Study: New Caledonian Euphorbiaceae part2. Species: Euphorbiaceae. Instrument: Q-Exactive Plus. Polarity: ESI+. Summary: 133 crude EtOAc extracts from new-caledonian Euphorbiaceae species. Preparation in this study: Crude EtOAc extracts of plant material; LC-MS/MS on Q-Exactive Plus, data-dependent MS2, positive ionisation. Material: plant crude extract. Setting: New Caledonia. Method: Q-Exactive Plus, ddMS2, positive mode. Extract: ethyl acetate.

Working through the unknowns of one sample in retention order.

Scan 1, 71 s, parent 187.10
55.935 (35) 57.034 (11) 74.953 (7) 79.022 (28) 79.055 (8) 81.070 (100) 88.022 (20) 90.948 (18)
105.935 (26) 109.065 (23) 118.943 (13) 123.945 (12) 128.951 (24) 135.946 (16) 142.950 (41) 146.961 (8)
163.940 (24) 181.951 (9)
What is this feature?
Fragments with one fitting formula: 81.070 C6H9+, 79.055 C6H7+.

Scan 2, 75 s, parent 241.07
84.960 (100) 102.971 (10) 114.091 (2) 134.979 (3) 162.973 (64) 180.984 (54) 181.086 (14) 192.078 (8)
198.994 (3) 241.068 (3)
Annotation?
Likely inorganic or metal-containing ion.

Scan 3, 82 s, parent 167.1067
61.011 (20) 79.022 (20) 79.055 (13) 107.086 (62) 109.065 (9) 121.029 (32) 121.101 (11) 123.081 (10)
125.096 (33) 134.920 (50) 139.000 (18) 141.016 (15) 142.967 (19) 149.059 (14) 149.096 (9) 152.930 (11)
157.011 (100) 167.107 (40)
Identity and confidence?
Fragments with one fitting formula: 107.086 C8H11+, 79.055 C6H7+.

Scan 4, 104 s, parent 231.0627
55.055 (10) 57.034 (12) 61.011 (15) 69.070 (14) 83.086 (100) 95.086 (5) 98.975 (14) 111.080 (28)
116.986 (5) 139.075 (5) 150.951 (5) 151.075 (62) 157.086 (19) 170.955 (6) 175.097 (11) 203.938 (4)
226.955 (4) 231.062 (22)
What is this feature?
Fragments with one fitting formula: 69.070 C5H9+, 57.034 C3H5O+, 55.055 C4H7+.

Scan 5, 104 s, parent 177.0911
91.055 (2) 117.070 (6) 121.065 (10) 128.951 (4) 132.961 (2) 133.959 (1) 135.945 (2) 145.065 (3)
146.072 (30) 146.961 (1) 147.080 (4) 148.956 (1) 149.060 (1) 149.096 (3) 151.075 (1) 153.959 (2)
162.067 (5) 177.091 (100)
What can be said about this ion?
Fragments with one fitting formula: 117.070 C9H9+, 91.055 C7H7+.

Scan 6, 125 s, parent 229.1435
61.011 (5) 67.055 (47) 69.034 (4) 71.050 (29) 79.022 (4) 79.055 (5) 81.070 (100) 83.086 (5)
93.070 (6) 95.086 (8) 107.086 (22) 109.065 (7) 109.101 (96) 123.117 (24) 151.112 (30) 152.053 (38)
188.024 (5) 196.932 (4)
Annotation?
Fragments with one fitting formula: 123.117 C9H15+, 109.101 C8H13+, 107.086 C8H11+, 95.086 C7H11+, 93.070 C7H9+, 81.070 C6H9+, 79.055 C6H7+, 71.050 C4H7O+, 67.055 C5H7+.

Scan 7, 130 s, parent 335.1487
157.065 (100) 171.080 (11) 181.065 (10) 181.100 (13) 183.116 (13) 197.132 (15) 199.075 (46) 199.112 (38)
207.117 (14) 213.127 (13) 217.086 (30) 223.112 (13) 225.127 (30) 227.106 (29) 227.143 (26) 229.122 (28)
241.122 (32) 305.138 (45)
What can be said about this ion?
No annotation.

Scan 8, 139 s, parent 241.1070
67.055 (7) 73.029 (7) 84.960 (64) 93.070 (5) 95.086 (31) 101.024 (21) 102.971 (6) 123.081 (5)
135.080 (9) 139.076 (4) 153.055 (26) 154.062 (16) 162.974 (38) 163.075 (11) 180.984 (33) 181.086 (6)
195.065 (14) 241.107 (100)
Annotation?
Fragments with one fitting formula: 101.024 C4H5O3+, 95.086 C7H11+, 93.070 C7H9+, 73.029 C3H5O2+, 67.055 C5H7+.
